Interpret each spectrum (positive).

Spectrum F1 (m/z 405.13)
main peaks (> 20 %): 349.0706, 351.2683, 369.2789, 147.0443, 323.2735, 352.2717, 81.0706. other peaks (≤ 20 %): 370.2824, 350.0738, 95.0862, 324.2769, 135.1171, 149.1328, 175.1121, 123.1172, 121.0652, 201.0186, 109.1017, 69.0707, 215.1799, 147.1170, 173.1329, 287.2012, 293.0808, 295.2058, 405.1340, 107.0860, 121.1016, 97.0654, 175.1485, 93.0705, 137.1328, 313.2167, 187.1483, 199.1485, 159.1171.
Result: Low-mass fragments fit 173.1329 C13H17+, 159.1171 C12H15+, 149.1328 C11H17+, 147.1170 C11H15+, 137.1328 C10H17+, 135.1171 C10H15+, 123.1172 C9H15+, 121.1016 C9H13+, 121.0652 C8H9O+, 109.1017 C8H13+, 107.0860 C8H11+, 97.0654 C6H9O+, 95.0862 C7H11+, 93.0705 C7H9+. No formula scored well. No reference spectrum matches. Retention 2895 s.

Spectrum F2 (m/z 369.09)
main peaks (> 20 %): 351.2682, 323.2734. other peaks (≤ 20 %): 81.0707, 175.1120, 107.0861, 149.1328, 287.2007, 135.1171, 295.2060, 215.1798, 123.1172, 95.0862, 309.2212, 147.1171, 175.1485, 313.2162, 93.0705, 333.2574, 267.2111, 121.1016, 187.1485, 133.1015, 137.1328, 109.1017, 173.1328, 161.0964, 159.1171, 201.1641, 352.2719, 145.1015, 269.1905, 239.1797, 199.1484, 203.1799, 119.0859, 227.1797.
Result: Low-mass fragments fit 159.1171 C12H15+, 149.1328 C11H17+, 147.1171 C11H15+, 137.1328 C10H17+, 135.1171 C10H15+, 133.1015 C10H13+, 123.1172 C9H15+, 121.1016 C9H13+, 109.1017 C8H13+, 107.0861 C8H11+, 95.0862 C7H11+, 93.0705 C7H9+. No formula scored well. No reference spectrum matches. Retention 2896 s.

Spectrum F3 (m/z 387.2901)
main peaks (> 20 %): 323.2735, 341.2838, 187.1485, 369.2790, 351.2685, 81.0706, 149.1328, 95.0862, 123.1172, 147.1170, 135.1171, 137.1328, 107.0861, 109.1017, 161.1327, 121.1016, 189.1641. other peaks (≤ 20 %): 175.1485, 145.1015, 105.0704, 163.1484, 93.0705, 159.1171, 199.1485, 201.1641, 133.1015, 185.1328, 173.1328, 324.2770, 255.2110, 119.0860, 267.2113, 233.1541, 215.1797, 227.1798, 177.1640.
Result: Low-mass fragments fit 173.1328 C13H17+, 163.1484 C12H19+, 161.1327 C12H17+, 159.1171 C12H15+, 149.1328 C11H17+, 147.1170 C11H15+, 145.1015 C11H13+, 137.1328 C10H17+, 135.1171 C10H15+, 133.1015 C10H13+, 123.1172 C9H15+, 121.1016 C9H13+, 119.0860 C9H11+, 109.1017 C8H13+, 107.0861 C8H11+, 105.0704 C8H9+, 95.0862 C7H11+, 93.0705 C7H9+. No formula scored well. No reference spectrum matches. Retention 2896 s.

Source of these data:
Source: Aspergillus terreus
Instrument: Q Exactive
Project: FAC-MS A terreus
Keywords: FAC-MS
Accession: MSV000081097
